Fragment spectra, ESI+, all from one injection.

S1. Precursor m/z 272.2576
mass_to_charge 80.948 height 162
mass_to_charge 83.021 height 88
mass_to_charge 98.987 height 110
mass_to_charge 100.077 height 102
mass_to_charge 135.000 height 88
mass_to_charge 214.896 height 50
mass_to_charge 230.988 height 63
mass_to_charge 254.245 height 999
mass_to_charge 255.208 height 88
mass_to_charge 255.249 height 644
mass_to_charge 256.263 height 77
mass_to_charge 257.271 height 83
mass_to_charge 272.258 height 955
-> Losses from the precursor: H2O to 254.245. Assigned ions: 254.245 C16H32NO+, 100.077 C5H10NO+. Ion formula probably C16H34NO2+. (p = 0.64). RT 226 s.

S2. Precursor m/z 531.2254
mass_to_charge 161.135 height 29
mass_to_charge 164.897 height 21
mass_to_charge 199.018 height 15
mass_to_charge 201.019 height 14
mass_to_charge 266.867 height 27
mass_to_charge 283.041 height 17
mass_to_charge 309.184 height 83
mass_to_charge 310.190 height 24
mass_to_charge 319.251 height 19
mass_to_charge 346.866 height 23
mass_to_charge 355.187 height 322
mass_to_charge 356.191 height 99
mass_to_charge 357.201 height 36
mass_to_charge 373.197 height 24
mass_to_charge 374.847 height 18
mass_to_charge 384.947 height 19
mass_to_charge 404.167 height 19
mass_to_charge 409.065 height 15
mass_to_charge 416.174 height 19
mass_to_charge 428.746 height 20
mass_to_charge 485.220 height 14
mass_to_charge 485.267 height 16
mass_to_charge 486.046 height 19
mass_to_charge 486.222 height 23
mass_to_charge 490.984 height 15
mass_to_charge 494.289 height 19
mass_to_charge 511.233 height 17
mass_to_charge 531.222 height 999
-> Ion formula C26H36NaO10+; adduct and structure open. This scan alone may not settle the call. (p = 0.95). RT 227 s.

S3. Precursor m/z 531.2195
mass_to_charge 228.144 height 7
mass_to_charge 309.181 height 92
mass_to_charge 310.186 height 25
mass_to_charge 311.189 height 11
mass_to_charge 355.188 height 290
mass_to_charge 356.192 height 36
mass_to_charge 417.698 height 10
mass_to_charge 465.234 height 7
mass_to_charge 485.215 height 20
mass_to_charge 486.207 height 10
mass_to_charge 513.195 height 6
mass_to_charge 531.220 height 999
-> Losses from the precursor: C6H8O6 to 355.188. Likely formula C26H36O10 ([M+Na]+, ion C26H36NaO10+). (p = 0.89). RT 228 s.

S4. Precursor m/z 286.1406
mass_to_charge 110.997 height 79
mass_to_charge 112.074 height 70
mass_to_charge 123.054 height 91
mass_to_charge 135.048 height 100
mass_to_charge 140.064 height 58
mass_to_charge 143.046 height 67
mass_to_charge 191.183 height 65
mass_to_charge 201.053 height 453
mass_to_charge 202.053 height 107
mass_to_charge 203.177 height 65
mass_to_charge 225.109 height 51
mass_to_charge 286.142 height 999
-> Likely formula C17H19NO3 ([M+H]+, ion C17H20NO3+). Likely class: Benzodioxoles. This scan alone may not settle the call. (p = 0.88). RT 236 s.
Candidates for C17H19NO3 [M+H]+, with the chance of each: Piperine, O=C(C=CC=Cc1ccc2c(c1)OCO2)N1CCCCC1 (0.31); something else (0.69)

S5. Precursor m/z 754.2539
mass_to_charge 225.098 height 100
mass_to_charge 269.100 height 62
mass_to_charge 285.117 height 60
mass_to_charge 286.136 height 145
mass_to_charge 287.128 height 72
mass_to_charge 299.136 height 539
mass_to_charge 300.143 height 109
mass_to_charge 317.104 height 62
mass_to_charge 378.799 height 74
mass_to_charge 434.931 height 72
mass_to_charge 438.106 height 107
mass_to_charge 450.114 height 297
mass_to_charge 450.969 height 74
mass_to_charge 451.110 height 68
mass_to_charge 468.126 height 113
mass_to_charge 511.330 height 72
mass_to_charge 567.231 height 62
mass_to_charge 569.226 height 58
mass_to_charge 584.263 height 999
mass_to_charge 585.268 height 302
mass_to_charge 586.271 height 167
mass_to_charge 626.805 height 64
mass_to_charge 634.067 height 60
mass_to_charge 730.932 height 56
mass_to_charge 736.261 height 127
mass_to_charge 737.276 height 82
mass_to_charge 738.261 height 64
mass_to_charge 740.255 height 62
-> Tentative formulas, best first: C34H44NO18+ 0.20. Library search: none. RT 237 s.

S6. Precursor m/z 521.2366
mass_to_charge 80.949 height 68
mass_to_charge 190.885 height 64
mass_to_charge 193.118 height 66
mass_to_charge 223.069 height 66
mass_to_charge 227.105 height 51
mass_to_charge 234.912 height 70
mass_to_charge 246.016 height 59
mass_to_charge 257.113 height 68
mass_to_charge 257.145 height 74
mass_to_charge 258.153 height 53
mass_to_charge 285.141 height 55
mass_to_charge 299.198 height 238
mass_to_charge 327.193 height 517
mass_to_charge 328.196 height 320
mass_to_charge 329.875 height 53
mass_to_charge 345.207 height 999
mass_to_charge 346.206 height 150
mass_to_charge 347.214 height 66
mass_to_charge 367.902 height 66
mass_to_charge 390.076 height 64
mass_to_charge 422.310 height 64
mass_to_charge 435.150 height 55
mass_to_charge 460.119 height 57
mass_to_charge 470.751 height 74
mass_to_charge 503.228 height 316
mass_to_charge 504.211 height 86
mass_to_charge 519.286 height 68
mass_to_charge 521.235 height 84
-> Losses from the precursor: H2O to 503.228, C6H8O6 to 345.207. Ion formula probably C27H37O10+. This scan alone may not settle the call. (p = 0.87). RT 240 s.
Candidates for C27H36O10 [M+H]+, with the chance of each: CCCCCc1cc(O)c2c(c1)OC(C)(C)C1CCC(C(=O)OC3OC(C(=O)O)C(O)C(O)C3O)=CC21 (0.21); CCCCCc1cc(OC2OC(C(=O)O)C(O)C(O)C2O)c2c(c1)OC(C)(C)C1CCC(C(=O)O)=CC21 (0.03); something else (0.76)

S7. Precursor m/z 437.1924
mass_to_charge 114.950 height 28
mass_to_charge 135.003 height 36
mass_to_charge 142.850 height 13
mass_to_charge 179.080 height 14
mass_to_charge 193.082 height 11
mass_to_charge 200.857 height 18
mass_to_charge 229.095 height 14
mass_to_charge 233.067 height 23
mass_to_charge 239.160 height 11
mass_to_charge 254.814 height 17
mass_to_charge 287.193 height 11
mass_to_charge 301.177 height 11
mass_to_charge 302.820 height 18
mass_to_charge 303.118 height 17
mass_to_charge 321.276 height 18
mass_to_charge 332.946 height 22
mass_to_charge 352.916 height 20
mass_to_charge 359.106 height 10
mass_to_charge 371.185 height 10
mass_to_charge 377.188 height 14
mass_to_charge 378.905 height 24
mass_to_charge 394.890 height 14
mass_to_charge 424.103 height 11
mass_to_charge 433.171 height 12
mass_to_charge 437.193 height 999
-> Ion formula probably C24H30NaO6+. This ion alone may not settle the call. RT 241 s.

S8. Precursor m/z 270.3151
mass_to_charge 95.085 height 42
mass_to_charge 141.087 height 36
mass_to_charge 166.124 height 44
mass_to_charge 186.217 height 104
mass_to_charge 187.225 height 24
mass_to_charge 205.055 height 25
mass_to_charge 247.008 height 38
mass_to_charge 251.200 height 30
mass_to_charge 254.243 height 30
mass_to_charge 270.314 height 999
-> Ion formula probably C18H40N+. RT 246 s.

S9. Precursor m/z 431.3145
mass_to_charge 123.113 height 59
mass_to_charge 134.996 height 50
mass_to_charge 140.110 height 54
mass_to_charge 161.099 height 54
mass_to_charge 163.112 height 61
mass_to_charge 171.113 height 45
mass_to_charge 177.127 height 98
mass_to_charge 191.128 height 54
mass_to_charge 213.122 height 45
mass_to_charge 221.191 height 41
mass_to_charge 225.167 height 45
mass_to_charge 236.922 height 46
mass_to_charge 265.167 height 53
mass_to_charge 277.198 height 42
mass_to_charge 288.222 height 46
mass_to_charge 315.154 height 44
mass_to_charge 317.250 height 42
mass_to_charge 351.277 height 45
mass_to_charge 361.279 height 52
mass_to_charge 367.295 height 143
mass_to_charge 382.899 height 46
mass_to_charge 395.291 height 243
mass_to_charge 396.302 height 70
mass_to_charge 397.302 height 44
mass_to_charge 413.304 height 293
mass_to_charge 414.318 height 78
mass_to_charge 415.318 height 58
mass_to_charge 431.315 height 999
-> Losses from the precursor: H2O to 413.304, 2 H2O to 395.291. Ion formula probably C27H43O4+. RT 264 s.

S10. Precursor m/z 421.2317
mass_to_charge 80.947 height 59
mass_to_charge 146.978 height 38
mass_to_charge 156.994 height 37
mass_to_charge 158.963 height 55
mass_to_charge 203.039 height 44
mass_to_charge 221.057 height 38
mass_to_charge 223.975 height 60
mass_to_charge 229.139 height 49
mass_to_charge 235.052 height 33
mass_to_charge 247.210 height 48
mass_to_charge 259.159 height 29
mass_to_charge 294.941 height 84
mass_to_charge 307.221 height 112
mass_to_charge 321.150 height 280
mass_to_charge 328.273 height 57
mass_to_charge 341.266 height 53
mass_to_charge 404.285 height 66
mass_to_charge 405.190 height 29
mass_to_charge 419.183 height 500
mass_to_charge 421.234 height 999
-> Losses from the precursor: HPO3 to 341.266. Ion formula C18H39NaO7P+; adduct and structure open. This scan alone may not settle the call. RT 276 s.

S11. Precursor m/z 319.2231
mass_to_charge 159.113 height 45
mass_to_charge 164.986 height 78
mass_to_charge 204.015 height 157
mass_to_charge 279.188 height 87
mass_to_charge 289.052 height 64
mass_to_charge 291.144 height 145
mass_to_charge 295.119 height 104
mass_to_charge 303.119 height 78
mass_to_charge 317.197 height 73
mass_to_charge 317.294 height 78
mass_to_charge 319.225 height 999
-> Ion formula probably C20H31O3+. This scan alone may not settle the call. RT 279 s.

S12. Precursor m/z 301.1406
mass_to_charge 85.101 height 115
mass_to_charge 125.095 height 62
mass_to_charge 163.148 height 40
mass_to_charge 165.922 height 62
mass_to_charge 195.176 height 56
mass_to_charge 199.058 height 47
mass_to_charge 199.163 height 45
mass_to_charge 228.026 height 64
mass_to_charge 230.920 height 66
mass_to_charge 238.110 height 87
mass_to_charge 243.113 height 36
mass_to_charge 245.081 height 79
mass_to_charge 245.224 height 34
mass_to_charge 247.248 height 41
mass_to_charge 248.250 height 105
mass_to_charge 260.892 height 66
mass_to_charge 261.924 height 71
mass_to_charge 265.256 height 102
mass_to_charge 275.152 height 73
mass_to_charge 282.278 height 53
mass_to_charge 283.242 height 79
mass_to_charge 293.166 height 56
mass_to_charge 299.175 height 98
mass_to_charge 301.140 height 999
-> Ion formula probably C16H22NaO4+. This scan alone may not settle the call. RT 282 s.

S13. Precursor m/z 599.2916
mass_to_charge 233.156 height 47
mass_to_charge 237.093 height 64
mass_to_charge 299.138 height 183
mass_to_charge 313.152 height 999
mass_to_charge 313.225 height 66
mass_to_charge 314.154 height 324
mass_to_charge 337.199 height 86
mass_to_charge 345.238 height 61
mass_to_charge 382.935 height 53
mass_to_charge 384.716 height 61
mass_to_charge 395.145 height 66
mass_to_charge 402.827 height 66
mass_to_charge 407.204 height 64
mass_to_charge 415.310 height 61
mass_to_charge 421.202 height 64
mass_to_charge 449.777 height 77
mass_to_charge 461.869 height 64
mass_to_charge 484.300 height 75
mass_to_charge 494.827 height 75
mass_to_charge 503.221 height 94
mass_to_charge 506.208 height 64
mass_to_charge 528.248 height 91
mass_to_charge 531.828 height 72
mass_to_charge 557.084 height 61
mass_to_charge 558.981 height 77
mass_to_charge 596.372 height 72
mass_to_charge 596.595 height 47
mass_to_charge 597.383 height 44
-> Ion formula probably C34H39N4O6+. This spectrum alone may not be enough to confirm it. (p = 0.53). RT 284 s.

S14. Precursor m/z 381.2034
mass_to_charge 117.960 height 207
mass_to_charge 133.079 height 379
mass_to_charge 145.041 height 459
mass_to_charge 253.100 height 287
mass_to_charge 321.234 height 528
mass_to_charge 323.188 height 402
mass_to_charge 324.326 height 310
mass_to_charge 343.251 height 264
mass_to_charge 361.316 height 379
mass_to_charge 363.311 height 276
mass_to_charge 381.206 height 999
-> Ion formula C22H30NaO4+; adduct and structure open. This ion alone may not settle the call. RT 296 s.

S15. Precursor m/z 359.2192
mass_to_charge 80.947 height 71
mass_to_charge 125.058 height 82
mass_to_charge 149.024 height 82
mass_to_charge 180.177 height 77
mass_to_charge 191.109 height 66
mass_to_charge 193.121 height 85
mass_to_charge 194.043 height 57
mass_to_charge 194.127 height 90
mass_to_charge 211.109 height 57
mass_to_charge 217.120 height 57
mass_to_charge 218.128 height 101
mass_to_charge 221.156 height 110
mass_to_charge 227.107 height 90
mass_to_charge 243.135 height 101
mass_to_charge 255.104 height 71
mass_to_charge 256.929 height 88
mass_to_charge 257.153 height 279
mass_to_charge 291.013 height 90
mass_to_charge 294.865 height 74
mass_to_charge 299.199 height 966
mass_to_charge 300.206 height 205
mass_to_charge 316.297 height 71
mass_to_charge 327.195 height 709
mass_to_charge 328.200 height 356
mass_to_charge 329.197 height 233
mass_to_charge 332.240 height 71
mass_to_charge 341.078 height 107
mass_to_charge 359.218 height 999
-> Losses from the precursor: CH4O to 327.195, C2H4O2 to 299.199. Likely formula C22H30O4 ([M+H]+, ion C22H31O4+). This scan alone may not settle the call. (p = 0.78). RT 296 s.
Candidates for C22H30O4 [M+H]+, with the chance of each: CCCCCc1cc(O)c2c(c1)OC(C)(C)C1=CCCC(C(=O)OC)C12 (0.07); C=C(C(=O)OC)C1CCC(C)=CC1c1c(O)cc(CCCCC)cc1O (0.05); CCCCCc1cc(O)c2c(c1)OC(C)(C)C1CCC(C(=O)OC)=CC21 (in silico) (0.04); something else (0.84)

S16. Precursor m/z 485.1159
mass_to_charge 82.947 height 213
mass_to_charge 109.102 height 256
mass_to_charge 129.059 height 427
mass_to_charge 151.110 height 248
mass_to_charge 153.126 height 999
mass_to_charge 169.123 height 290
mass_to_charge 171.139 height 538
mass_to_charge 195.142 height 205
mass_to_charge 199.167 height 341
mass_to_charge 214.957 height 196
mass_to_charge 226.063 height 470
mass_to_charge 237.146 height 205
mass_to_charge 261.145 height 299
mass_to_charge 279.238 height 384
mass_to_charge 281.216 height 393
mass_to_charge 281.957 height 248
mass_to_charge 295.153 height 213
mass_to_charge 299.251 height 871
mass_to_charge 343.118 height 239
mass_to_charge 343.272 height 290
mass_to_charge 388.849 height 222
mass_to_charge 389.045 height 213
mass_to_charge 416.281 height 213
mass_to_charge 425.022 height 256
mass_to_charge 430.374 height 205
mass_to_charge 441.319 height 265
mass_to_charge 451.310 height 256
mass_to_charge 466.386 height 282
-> Ion formula probably C23H21F3N2NaO3S+. This ion alone may not settle the call. RT 306 s.

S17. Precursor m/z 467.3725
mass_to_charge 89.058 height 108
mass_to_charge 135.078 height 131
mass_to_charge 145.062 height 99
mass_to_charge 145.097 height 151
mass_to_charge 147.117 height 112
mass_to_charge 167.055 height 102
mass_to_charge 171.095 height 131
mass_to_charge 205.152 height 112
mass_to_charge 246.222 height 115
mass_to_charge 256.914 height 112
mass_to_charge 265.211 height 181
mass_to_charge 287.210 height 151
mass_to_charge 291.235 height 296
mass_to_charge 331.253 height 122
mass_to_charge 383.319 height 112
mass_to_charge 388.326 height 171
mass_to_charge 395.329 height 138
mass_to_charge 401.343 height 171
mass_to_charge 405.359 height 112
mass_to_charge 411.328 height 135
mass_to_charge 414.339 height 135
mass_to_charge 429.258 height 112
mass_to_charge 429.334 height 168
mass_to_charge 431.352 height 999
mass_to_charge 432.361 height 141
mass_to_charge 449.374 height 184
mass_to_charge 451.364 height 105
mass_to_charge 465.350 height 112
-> Losses from the precursor: 2 H2O to 431.352. Ion formula probably C28H51O5+. This scan alone may not settle the call. RT 307 s.

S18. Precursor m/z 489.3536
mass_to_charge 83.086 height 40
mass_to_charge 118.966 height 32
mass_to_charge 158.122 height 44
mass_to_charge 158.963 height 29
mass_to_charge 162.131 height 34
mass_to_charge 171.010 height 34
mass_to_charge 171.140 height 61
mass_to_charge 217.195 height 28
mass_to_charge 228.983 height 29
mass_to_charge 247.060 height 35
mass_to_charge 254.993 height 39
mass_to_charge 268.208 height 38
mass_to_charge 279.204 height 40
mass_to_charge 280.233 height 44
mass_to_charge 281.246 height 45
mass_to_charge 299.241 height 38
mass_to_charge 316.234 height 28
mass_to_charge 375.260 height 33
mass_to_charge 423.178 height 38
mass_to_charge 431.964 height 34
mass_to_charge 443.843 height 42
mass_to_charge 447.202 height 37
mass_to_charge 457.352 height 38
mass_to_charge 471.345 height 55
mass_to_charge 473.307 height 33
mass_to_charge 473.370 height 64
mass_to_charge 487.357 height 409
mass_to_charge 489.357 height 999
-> Losses from the precursor: H2O to 471.345. Ion formula probably C30H49O5+. This scan alone may not settle the call. RT 307 s.

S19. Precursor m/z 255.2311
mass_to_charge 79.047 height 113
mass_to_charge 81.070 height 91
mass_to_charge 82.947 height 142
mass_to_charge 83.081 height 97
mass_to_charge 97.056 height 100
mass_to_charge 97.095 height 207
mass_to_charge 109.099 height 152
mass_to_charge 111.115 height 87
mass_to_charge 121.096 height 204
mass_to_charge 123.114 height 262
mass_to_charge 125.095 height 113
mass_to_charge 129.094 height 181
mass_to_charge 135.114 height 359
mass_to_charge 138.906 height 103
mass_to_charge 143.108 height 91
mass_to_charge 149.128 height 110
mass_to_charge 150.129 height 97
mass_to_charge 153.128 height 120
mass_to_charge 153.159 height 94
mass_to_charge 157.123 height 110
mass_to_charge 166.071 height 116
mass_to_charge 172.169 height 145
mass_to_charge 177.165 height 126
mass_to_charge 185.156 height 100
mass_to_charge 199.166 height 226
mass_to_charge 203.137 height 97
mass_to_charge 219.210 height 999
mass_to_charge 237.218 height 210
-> Losses from the precursor: 2 H2O to 219.210. Likely formula C16H30O2 ([M+H]+, ion C16H31O2+). Some main peaks are unassigned, so the spectrum may be mixed. RT 310 s.

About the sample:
Sample origin: Homo sapiens
Mass spectrometer: maXis
Preparation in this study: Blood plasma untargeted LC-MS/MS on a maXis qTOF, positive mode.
Time: 480 min after dosing
Material: blood plasma
Method: LC-MS/MS positive mode maXis
Clinical group: before antibiotics
Treatment: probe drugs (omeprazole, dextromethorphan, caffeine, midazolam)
Data set: INN - Drug Metabolism Blood
